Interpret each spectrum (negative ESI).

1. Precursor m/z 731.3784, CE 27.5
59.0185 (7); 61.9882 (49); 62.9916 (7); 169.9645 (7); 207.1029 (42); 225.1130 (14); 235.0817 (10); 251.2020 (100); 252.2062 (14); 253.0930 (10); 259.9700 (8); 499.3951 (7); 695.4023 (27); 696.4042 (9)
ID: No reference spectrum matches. Formula: undetermined. Losses from the precursor: HCl to 695.4023.

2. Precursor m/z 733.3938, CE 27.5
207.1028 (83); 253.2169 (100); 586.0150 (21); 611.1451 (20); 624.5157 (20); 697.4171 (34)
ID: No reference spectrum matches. Formula: undetermined. Losses from the precursor: HCl to 697.4171.

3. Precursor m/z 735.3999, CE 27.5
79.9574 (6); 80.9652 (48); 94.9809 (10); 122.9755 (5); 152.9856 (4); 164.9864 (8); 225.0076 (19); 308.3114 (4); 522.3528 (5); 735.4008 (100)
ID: Peaks explained: 225.0076 C6H9O7S-, 94.9809 CH3O3S-, 80.9652 HO3S-. Ion C36H63O13S-, likely [M-H]- of C36H64O13S; structure open. Class: Glycerolipids. (p = 0.84).

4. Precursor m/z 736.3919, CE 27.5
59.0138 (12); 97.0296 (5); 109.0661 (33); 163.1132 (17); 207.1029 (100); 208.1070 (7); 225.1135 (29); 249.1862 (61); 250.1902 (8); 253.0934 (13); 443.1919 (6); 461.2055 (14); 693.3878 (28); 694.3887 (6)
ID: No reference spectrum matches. Formula candidates: C38H58NO13- (score 0.80, explains 89%). Assuming C38H58NO13-: fragments: 249.1862 C16H25O2-, 207.1029 C12H15O3-, 109.0661 C7H9O-. Losses from the precursor: HNCO to 693.3878.

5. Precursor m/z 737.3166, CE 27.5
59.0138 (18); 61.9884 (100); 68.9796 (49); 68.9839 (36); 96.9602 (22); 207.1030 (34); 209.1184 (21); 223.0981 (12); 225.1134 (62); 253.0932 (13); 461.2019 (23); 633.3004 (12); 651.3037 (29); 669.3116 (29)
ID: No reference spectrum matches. Formula: undetermined. Low-mass fragments fit 59.0138 C2H3O2-.

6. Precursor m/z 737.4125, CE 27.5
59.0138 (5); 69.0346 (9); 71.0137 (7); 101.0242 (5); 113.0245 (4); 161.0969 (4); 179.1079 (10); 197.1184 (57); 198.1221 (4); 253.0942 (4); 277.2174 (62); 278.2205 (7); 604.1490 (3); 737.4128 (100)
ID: Fragments: 277.2174 C18H29O2-, 197.1184 C11H17O3-. Ion C39H61O13-, likely [M-H]- of C39H62O13; structure open. (p = 0.76).

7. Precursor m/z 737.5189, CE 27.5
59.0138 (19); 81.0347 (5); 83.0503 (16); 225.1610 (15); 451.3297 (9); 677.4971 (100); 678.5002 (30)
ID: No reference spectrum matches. Formula: undetermined. Low-mass fragments fit 83.0503 C5H7O-, 81.0347 C5H5O-, 59.0138 C2H3O2-.

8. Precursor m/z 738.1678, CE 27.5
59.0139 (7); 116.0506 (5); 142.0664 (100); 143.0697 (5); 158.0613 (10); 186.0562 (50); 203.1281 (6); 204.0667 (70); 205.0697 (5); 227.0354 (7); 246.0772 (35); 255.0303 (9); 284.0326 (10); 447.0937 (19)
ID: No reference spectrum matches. Formula: undetermined. Low-mass fragments fit 142.0664 C10H8N-, 59.0139 C2H3O2-.

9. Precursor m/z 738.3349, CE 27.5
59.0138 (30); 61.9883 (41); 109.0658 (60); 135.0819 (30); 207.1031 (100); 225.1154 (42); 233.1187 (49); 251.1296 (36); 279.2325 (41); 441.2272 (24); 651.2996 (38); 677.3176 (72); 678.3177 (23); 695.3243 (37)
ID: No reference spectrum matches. Formula: undetermined. Low-mass fragments fit 135.0819 C9H11O-, 109.0658 C7H9O-, 59.0138 C2H3O2-.

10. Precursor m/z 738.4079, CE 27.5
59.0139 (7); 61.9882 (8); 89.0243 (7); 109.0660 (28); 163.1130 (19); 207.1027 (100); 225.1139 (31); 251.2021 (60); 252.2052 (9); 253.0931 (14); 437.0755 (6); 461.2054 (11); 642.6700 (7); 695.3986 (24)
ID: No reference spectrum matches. Formula: undetermined. Low-mass fragments fit 163.1130 C11H15O-, 109.0660 C7H9O-, 89.0243 C3H5O3-, 59.0139 C2H3O2-.

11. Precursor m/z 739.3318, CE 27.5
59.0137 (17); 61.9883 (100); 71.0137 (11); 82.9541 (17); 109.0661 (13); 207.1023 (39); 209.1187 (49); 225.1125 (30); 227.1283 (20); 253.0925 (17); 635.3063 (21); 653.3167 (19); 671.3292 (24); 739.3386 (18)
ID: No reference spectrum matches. Formula: undetermined. Low-mass fragments fit 109.0661 C7H9O-, 71.0137 C3H3O2-, 59.0137 C2H3O2-.

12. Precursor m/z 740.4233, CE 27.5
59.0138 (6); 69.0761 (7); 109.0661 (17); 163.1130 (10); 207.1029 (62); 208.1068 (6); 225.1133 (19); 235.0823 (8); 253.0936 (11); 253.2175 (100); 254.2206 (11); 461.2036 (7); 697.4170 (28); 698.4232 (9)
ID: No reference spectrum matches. Formula candidates: C38H62NO13- (score 0.80, explains 80%). Assuming C38H62NO13-: peaks explained: 697.4170 C37H61O12-, 253.2175 C16H29O2-, 207.1029 C12H15O3-.

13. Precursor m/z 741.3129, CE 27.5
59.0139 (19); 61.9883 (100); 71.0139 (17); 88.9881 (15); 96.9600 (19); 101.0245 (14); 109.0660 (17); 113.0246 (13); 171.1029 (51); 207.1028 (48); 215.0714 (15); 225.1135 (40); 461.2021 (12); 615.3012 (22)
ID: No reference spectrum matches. Formula: undetermined. Low-mass fragments fit 171.1029 C9H15O3-, 109.0660 C7H9O-, 101.0245 C4H5O3-, 71.0139 C3H3O2-, 59.0139 C2H3O2-.

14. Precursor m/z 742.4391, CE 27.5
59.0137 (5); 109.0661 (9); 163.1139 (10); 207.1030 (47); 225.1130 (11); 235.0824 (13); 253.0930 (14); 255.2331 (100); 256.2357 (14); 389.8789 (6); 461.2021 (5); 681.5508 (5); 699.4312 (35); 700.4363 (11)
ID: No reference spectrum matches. Formula: undetermined. Low-mass fragments fit 109.0661 C7H9O-, 59.0137 C2H3O2-.

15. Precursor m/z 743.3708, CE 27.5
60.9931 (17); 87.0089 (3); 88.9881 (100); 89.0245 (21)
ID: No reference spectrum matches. Formula candidates: C46H51N2O7- (score 0.38, explains 96%). Low-mass fragments fit 89.0245 C3H5O3-.

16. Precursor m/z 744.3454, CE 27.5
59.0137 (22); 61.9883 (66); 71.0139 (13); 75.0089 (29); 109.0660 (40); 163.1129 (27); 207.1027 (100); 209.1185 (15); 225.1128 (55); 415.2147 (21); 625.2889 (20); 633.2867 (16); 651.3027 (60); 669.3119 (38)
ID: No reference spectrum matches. Formula: undetermined. Low-mass fragments fit 163.1129 C11H15O-, 109.0660 C7H9O-, 75.0089 C2H3O3-, 71.0139 C3H3O2-, 59.0137 C2H3O2-.

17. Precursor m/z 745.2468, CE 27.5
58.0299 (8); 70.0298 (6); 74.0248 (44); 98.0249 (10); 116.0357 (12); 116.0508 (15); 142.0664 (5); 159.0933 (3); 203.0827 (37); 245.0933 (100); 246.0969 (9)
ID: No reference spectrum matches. Formula: undetermined. Low-mass fragments fit 116.0508 C8H6N-, 116.0357 C4H6NO3-, 98.0249 C4H4NO2-, 74.0248 C2H4NO2-, 58.0299 C2H4NO-.

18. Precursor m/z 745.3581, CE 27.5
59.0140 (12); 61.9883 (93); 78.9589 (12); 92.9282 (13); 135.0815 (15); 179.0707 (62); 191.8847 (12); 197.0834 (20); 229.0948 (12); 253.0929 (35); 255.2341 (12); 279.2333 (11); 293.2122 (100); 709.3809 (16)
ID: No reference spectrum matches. Formula: undetermined. Low-mass fragments fit 135.0815 C9H11O-, 59.0140 C2H3O2-.

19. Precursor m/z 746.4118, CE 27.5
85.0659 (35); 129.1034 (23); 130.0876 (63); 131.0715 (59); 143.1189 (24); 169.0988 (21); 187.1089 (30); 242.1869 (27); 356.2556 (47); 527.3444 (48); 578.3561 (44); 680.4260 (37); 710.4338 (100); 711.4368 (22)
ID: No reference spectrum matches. Formula: undetermined. Low-mass fragments fit 169.0988 C8H13N2O2-, 131.0715 C6H11O3-, 130.0876 C6H12NO2-, 129.1034 C6H13N2O-, 85.0659 C5H9O-.

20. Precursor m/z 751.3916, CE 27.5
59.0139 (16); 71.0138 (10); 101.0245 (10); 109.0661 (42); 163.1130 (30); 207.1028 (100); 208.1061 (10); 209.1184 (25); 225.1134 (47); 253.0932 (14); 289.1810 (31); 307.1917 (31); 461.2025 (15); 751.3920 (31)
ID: Assigned ions: 225.1134 C12H17O4-, 207.1028 C12H15O3-. Best ion formula, uncertain: C39H59O14-. (p = 0.63).

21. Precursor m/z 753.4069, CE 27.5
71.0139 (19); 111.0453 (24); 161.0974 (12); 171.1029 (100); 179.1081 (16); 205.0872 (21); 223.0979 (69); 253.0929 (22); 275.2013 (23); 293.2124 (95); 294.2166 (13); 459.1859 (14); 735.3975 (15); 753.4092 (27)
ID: Main product ions: 293.2124 C18H29O3-, 223.0979 C12H15O4-, 171.1029 C9H15O3-. Ion C39H61O14-, likely [M-H]- of C39H62O14; structure open. (p = 0.77).

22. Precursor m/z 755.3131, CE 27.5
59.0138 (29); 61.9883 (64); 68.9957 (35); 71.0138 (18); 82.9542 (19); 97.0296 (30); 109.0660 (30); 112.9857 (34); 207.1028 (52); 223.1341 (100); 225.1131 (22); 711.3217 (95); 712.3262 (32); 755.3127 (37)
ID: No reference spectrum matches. Formula: undetermined. Low-mass fragments fit 109.0660 C7H9O-, 97.0296 C5H5O2-, 71.0138 C3H3O2-, 59.0138 C2H3O2-.

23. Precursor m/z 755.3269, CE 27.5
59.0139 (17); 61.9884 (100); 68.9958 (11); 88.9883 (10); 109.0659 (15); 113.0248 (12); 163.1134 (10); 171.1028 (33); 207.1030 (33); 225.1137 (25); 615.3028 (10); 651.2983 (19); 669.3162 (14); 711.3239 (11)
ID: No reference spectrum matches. Formula: undetermined. Low-mass fragments fit 171.1028 C9H15O3-, 163.1134 C11H15O-, 113.0248 C5H5O3-, 109.0659 C7H9O-, 59.0139 C2H3O2-.

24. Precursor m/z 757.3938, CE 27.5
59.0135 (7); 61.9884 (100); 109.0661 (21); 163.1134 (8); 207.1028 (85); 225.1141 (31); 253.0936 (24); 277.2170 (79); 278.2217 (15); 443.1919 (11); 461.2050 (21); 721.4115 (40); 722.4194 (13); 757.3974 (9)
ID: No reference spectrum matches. Formula: undetermined. Low-mass fragments fit 163.1134 C11H15O-, 109.0661 C7H9O-, 59.0135 C2H3O2-.

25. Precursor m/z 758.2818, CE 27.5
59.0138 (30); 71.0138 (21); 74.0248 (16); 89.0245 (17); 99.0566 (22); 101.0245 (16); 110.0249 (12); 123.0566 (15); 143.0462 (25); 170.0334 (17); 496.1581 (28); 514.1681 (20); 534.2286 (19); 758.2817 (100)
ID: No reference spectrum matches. Formula: undetermined. Low-mass fragments fit 143.0462 C5H7N2O3-, 99.0566 C4H7N2O-, 89.0245 C3H5O3-, 71.0138 C3H3O2-, 59.0138 C2H3O2-.

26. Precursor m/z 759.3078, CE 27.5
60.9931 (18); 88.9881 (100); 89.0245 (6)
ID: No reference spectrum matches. Formula candidates: C48H43N2O7- (score 0.19, explains 94%). Low-mass fragments fit 89.0245 C3H5O3-.

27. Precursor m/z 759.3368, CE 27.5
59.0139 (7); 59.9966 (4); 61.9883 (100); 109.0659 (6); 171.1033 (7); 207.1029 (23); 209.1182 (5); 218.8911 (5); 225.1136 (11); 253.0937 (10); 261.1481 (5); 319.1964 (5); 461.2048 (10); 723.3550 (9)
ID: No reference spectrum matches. Formula: undetermined. Low-mass fragments fit 171.1033 C9H15O3-, 109.0659 C7H9O-, 59.0139 C2H3O2-.

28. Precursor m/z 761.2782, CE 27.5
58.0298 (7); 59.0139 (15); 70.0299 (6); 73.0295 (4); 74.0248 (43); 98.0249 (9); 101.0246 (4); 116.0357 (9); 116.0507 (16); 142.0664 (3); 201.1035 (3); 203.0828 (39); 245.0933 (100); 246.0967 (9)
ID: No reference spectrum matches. Formula: undetermined. Low-mass fragments fit 116.0507 C8H6N-, 116.0357 C4H6NO3-, 98.0249 C4H4NO2-, 74.0248 C2H4NO2-, 59.0139 C2H3O2-.

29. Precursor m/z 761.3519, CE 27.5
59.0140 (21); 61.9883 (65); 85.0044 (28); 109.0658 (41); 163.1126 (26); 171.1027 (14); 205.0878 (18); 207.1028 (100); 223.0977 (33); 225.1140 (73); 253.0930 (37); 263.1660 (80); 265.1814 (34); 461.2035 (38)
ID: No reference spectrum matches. Formula: undetermined. Low-mass fragments fit 109.0658 C7H9O-, 59.0140 C2H3O2-.

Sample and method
Species named by the depositors: Lygodium japonicum
MS platform: Q Exactive
Data set: Reference metabolome of Lygodium japonicum, several tissues, redundant spectra removed
